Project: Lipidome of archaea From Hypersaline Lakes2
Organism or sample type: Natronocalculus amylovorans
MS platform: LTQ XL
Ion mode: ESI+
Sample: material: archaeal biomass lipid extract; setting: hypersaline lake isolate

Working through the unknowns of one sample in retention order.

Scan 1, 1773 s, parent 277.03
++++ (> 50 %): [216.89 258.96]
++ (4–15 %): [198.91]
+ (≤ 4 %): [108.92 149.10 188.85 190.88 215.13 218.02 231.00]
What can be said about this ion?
Likely inorganic or metal-containing ion. Confidence 0.65.

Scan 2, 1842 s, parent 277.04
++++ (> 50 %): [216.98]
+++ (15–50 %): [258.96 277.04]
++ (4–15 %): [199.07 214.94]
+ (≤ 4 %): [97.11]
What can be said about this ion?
Likely inorganic or metal-containing ion. Confidence 0.65.

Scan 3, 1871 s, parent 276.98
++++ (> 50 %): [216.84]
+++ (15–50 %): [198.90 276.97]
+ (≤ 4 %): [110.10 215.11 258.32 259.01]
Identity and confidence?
Likely inorganic or metal-containing ion. Confidence 0.65.

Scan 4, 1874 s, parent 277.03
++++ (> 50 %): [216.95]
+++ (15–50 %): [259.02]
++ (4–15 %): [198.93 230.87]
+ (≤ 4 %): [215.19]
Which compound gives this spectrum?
Likely inorganic or metal-containing ion. Confidence 0.65.

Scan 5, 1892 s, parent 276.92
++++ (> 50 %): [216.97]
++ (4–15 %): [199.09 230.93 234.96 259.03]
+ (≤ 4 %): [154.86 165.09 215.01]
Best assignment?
Likely inorganic or metal-containing ion. Confidence 0.65.

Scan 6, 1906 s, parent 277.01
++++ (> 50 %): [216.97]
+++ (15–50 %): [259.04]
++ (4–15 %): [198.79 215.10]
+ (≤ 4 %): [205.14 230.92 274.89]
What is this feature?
Likely inorganic or metal-containing ion. Confidence 0.65.

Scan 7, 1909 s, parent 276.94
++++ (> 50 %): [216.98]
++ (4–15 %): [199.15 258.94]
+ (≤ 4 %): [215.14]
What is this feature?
Likely inorganic or metal-containing ion. Confidence 0.65.

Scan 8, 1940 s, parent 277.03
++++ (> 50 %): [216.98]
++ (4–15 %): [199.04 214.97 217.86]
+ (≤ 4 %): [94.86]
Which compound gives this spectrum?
Likely inorganic or metal-containing ion. Confidence 0.65.
